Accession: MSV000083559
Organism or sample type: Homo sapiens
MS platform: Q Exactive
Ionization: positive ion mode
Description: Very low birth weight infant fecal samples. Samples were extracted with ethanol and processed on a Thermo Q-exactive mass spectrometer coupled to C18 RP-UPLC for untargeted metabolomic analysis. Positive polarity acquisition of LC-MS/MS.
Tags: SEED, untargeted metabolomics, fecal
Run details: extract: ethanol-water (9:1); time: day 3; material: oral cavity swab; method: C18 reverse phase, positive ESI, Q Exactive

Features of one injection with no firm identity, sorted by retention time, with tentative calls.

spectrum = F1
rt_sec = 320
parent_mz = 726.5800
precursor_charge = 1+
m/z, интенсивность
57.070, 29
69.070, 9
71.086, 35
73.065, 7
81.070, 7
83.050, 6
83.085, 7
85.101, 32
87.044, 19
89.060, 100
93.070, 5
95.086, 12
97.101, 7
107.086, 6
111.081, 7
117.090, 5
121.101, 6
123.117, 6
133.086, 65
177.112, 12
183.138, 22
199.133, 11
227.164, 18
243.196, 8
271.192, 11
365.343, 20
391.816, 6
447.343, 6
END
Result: By mass alone: 123.117 C9H15+, 107.086 C8H11+, 97.101 C7H13+, 95.086 C7H11+, 93.070 C7H9+, 89.060 C4H9O2+, 87.044 C4H7O2+, 85.101 C6H13+, 83.085 C6H11+, 83.050 C5H7O+, 81.070 C6H9+, 73.065 C4H9O+, 71.086 C5H11+, 69.070 C5H9+, 57.070 C4H9+. Commonly read as 89.060 (polyethylene glycol unit), though other structures fit.

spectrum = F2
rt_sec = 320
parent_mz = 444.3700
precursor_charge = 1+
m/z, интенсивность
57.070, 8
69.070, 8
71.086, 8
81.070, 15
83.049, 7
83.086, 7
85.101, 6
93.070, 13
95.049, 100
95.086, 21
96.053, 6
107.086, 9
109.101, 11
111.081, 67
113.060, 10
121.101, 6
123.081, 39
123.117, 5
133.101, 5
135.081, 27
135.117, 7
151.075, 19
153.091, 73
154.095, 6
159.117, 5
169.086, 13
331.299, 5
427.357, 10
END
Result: Best ion formula, uncertain: C25H50NO5+. (p = 0.69).
Assigned peaks: 57.070 C4H9+; 69.070 C5H9+; 71.086 C5H11+; 81.070 C6H9+; 83.049 C5H7O+; 83.086 C6H11+; 85.101 C6H13+; 93.070 C7H9+; 95.049 C6H7O+; 95.086 C7H11+; 107.086 C8H11+; 109.101 C8H13+; 111.081 C7H11O+; 113.060 C6H9O2+; 123.117 C9H15+; 133.101 C10H13+; 135.081 C9H11O+; 135.117 C10H15+; 151.075 C9H11O2+; 153.091 C9H13O2+; 159.117 C12H15+; 169.086 C9H13O3+; 331.299 C23H39O+

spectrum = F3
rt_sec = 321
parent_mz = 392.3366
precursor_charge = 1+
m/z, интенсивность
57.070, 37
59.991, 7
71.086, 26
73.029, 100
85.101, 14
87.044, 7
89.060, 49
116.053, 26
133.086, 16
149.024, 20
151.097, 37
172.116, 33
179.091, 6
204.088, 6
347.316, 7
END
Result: Likely formula C21H42O5 ([M+NH4]+, ion C21H46NO5+). (p = 0.76).
Ranked candidates for C21H42O5 [M+NH4]+: CCCCCCCCCCCCCCOCCOCCOCCOC=O (in silico): 0.17; none of these: 0.83
Assigned peaks: 57.070 C4H9+; 71.086 C5H11+; 73.029 C3H5O2+; 85.101 C6H13+; 87.044 C4H7O2+; 151.097 C6H15O4+; 179.091 C7H15O5+; 347.316 C20H43O4+

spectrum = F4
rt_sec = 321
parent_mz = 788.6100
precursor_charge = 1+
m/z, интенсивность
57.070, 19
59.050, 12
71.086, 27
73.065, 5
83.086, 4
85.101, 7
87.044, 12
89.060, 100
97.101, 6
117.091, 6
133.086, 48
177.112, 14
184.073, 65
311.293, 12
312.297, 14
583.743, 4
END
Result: By mass alone: 97.101 C7H13+, 89.060 C4H9O2+, 87.044 C4H7O2+, 85.101 C6H13+, 71.086 C5H11+, 59.050 C3H7O+, 57.070 C4H9+. Commonly read as 89.060 (polyethylene glycol unit), though other structures fit.

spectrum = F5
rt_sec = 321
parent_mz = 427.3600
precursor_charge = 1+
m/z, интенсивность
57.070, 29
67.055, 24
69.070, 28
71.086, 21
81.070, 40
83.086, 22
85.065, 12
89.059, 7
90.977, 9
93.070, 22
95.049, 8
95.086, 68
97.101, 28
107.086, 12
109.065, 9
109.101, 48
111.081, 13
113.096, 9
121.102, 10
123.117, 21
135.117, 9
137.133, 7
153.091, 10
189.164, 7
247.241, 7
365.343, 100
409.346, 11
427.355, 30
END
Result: Best ion formula, uncertain: C29H47O2+. A better scan would help confirm this. (p = 0.65).
Ranked candidates for C29H46O2 [M+H]+: Stigmast-4-ene-3,6-dione, CCC(CCC(C)C1CCC2C3CC(=O)C4=CC(=O)CCC4(C)C3CCC12C)C(C)C: 0.24; none of these: 0.76
Assigned peaks: 57.070 C4H9+; 67.055 C5H7+; 69.070 C5H9+; 71.086 C5H11+; 81.070 C6H9+; 83.086 C6H11+; 85.065 C5H9O+; 93.070 C7H9+; 95.049 C6H7O+; 95.086 C7H11+; 97.101 C7H13+; 107.086 C8H11+; 109.065 C7H9O+; 109.101 C8H13+; 111.081 C7H11O+; 113.096 C7H13O+; 123.117 C9H15+; 135.117 C10H15+; 137.133 C10H17+; 153.091 C9H13O2+; 189.164 C14H21+; 247.241 C18H31+; 409.346 C29H45O+; 427.355 C29H47O2+ (precursor)

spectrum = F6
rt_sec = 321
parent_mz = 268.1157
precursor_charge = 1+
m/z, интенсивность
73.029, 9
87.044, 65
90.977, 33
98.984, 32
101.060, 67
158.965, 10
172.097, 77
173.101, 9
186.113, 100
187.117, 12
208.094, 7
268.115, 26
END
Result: Likely formula C11H19NO5 ([M+Na]+, ion C11H19NNaO5+). Another ion of the same compound would help confirm this. (p = 0.78).
Assigned peaks: 73.029 C3H5O2+; 87.044 C4H7O2+; 101.060 C5H9O2+; 172.097 C8H14NO3+; 186.113 C9H16NO3+; 208.094 C9H15NNaO3+; 268.115 C11H19NNaO5+ (precursor)

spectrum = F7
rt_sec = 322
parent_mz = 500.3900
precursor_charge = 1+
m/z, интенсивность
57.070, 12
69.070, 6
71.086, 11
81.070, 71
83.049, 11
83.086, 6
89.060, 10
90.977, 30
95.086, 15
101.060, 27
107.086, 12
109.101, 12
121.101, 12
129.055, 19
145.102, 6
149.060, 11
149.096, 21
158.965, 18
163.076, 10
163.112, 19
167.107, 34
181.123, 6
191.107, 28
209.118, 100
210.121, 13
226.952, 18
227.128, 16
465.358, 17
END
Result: By mass alone: 163.112 C11H15O+, 149.096 C10H13O+, 145.102 C11H13+, 109.101 C8H13+, 107.086 C8H11+, 95.086 C7H11+, 89.060 C4H9O2+, 83.086 C6H11+, 81.070 C6H9+, 71.086 C5H11+, 69.070 C5H9+, 57.070 C4H9+.

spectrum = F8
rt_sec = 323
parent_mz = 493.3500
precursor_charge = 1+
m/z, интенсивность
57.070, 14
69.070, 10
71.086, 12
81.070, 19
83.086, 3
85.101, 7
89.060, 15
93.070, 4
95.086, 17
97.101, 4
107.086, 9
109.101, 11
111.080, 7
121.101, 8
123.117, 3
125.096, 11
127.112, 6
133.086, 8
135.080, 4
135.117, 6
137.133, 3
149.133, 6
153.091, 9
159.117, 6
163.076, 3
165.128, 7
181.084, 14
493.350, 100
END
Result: Best ion formula, uncertain: C27H50NaO6+. (p = 0.59).
Assigned peaks: 57.070 C4H9+; 69.070 C5H9+; 71.086 C5H11+; 81.070 C6H9+; 83.086 C6H11+; 85.101 C6H13+; 93.070 C7H9+; 95.086 C7H11+; 97.101 C7H13+; 107.086 C8H11+; 109.101 C8H13+; 111.080 C7H11O+; 123.117 C9H15+; 127.112 C8H15O+; 135.080 C9H11O+; 135.117 C10H15+; 137.133 C10H17+; 149.133 C11H17+; 153.091 C9H13O2+; 159.117 C12H15+; 163.076 C10H11O2+; 165.128 C11H17O+; 181.084 C8H14NaO3+; 493.350 C27H50NaO6+ (precursor)

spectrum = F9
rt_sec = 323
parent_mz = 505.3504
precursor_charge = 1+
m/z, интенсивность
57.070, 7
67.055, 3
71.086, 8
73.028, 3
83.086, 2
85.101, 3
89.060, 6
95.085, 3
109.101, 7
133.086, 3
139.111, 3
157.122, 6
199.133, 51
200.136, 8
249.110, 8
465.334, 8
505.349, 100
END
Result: Best ion formula, uncertain: C30H49O6+. A better scan would help confirm this. (p = 0.67).
Assigned peaks: 57.070 C4H9+; 67.055 C5H7+; 71.086 C5H11+; 73.028 C3H5O2+; 83.086 C6H11+; 85.101 C6H13+; 95.085 C7H11+; 109.101 C8H13+; 139.111 C9H15O+; 157.122 C9H17O2+; 199.133 C11H19O3+; 505.349 C30H49O6+ (precursor)

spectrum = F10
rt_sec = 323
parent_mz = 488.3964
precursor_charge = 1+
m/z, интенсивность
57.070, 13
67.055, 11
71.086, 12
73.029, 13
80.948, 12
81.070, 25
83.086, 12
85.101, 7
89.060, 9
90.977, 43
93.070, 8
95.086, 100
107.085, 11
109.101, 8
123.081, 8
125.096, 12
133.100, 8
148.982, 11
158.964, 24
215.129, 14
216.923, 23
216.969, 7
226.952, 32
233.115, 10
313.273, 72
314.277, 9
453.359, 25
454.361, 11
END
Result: Best ion formula, uncertain: C27H54NO6+.
Assigned peaks: 57.070 C4H9+; 67.055 C5H7+; 71.086 C5H11+; 73.029 C3H5O2+; 81.070 C6H9+; 83.086 C6H11+; 85.101 C6H13+; 93.070 C7H9+; 95.086 C7H11+; 107.085 C8H11+; 109.101 C8H13+; 133.100 C10H13+; 215.129 C11H19O4+; 313.273 C19H37O3+; 453.359 C27H49O5+

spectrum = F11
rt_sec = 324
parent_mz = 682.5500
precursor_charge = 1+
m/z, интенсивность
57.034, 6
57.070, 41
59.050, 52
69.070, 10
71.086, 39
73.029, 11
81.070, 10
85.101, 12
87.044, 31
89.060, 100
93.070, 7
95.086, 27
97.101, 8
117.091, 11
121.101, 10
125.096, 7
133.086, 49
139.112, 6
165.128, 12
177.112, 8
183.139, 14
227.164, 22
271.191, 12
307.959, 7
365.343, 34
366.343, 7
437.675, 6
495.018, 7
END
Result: Best ion formula, uncertain: C36H76NO10+. (p = 0.67).
Ranked candidates for C36H72O10 [M+NH4]+: CCCCCCCCC=CCCCCCCCCOCCOCCOCCOCCOCCOCCOCCOCCOCCO: 0.10; none of these: 0.90
Assigned peaks: 57.034 C3H5O+; 57.070 C4H9+; 59.050 C3H7O+; 69.070 C5H9+; 71.086 C5H11+; 73.029 C3H5O2+; 81.070 C6H9+; 85.101 C6H13+; 87.044 C4H7O2+; 93.070 C7H9+; 95.086 C7H11+; 97.101 C7H13+; 117.091 C6H13O2+; 139.112 C9H15O+; 165.128 C11H17O+; 183.139 C11H19O2+; 227.164 C13H23O3+; 271.191 C15H27O4+; 365.343 C24H45O2+

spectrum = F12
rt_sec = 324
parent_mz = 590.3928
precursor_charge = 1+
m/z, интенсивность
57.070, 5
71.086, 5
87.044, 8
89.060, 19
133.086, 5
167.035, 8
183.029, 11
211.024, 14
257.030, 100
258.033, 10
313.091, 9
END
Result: By mass alone: 89.060 C4H9O2+, 87.044 C4H7O2+. Commonly read as 89.060 (polyethylene glycol unit), though other structures fit.

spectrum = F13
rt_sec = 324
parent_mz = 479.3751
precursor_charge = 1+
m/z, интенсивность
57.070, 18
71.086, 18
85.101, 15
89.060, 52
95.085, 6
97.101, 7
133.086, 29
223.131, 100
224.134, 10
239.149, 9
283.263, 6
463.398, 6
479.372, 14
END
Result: Best ion formula, uncertain: C27H52NaO5+. (p = 0.78).
Assigned peaks: 57.070 C4H9+; 71.086 C5H11+; 85.101 C6H13+; 95.085 C7H11+; 97.101 C7H13+; 223.131 C11H20NaO3+; 283.263 C18H35O2+; 479.372 C27H52NaO5+ (precursor)

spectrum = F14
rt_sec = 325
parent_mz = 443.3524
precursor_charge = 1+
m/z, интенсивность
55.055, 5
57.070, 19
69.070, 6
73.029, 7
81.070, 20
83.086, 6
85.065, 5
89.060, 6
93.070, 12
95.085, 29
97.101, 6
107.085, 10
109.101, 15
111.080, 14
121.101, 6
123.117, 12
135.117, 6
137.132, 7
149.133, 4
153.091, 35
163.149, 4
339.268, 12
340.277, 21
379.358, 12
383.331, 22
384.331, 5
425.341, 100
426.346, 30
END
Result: Likely formula C29H46O3 ([M+H]+, ion C29H47O3+). (p = 0.82).
Ranked candidates for C29H46O3 [M+H]+: 7-Oxocholesteryl acetate, CC(=O)OC1CCC2(C)C(=CC(=O)C3C2CCC2(C)C(C(C)CCCC(C)C)CCC32)C1: 0.24; CC(=O)C1(O)CCC2(C)C(=CC(=O)C3C2CCC2(C)C(C(C)CCCC(C)C)CCC32)C1: 0.04; none of these: 0.72
Assigned peaks: 55.055 C4H7+; 57.070 C4H9+; 69.070 C5H9+; 73.029 C3H5O2+; 81.070 C6H9+; 83.086 C6H11+; 85.065 C5H9O+; 93.070 C7H9+; 95.085 C7H11+; 97.101 C7H13+; 107.085 C8H11+; 109.101 C8H13+; 111.080 C7H11O+; 123.117 C9H15+; 135.117 C10H15+; 137.132 C10H17+; 149.133 C11H17+; 153.091 C9H13O2+; 163.149 C12H19+; 339.268 C24H35O+; 340.277 C24H36O+•; 383.331 C27H43O+; 425.341 C29H45O2+

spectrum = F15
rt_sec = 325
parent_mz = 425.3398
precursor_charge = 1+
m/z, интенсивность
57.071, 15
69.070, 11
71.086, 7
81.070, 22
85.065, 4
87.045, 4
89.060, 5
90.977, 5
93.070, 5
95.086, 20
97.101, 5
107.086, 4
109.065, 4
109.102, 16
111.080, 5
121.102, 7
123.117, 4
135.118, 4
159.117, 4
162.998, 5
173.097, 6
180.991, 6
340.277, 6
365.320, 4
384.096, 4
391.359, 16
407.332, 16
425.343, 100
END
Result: Best ion formula, uncertain: C29H45O2+. (p = 0.56).
Assigned peaks: 57.071 C4H9+; 69.070 C5H9+; 71.086 C5H11+; 81.070 C6H9+; 85.065 C5H9O+; 87.045 C4H7O2+; 93.070 C7H9+; 95.086 C7H11+; 97.101 C7H13+; 107.086 C8H11+; 109.065 C7H9O+; 109.102 C8H13+; 111.080 C7H11O+; 123.117 C9H15+; 135.118 C10H15+; 159.117 C12H15+; 173.097 C12H13O+; 340.277 C24H36O+•; 365.320 C27H41+; 407.332 C29H43O+; 425.343 C29H45O2+ (precursor)

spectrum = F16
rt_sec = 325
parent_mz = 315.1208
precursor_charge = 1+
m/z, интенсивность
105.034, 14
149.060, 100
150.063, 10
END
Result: Likely Diethylene glycol dibenzoate, O=C(OCCOCCOC(=O)c1ccccc1)c1ccccc1 (C18H18O5, [M+H]+). (p = 0.84).
Ranked candidates for C18H18O5 [M+H]+: Diethylene glycol dibenzoate, O=C(OCCOCCOC(=O)c1ccccc1)c1ccccc1: 0.84; none of these: 0.16
Assigned peaks: 105.034 C7H5O+ benzoyl; 149.060 C9H9O2+

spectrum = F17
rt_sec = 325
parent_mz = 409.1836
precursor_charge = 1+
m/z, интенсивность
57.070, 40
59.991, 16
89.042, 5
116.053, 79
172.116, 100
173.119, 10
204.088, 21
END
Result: Best ion formula, uncertain: C16H34KO9+. Another ion of the same compound would help confirm this. Some main peaks are unassigned, so the spectrum may be mixed.

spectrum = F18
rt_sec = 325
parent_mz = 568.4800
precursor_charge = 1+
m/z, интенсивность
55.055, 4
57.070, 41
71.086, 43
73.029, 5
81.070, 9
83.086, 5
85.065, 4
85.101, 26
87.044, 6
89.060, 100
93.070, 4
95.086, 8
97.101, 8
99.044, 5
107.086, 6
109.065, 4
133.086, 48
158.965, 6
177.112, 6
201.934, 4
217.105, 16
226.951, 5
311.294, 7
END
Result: [M+NH4]+ of C30H62O8; a weak lead is CCCCCCCCCCCCCCCCOCCOCCOCCOCCOCCOCCOCCO or something close to it. (p = 0.55).
Ranked candidates for C30H62O8 [M+NH4]+: CCCCCCCCCCCCCCCCOCCOCCOCCOCCOCCOCCOCCO: 0.55; none of these: 0.45
Assigned peaks: 55.055 C4H7+; 57.070 C4H9+; 71.086 C5H11+; 73.029 C3H5O2+; 81.070 C6H9+; 83.086 C6H11+; 85.065 C5H9O+; 85.101 C6H13+; 87.044 C4H7O2+; 93.070 C7H9+; 95.086 C7H11+; 97.101 C7H13+; 99.044 C5H7O2+; 107.086 C8H11+; 109.065 C7H9O+; 311.294 C20H39O2+

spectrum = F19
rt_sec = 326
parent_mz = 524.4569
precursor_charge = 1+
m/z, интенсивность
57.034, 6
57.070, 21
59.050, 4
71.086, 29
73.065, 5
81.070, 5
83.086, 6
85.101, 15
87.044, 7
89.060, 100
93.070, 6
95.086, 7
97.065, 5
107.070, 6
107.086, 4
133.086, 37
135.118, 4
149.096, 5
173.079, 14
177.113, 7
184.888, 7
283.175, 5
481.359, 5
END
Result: [M+NH4]+ of C28H58O7; a weak lead is CCCCCCCCCCCCCCCCOCCOCCOCCOCCOCCOCCO or something close to it. (p = 0.64).
Ranked candidates for C28H58O7 [M+NH4]+: CCCCCCCCCCCCCCCCOCCOCCOCCOCCOCCOCCO: 0.64; none of these: 0.36
Assigned peaks: 57.034 C3H5O+; 57.070 C4H9+; 59.050 C3H7O+; 71.086 C5H11+; 73.065 C4H9O+; 81.070 C6H9+; 83.086 C6H11+; 85.101 C6H13+; 87.044 C4H7O2+; 93.070 C7H9+; 95.086 C7H11+; 97.065 C6H9O+; 107.070 C4H11O3+; 107.086 C8H11+; 149.096 C10H13O+; 283.175 C12H27O7+
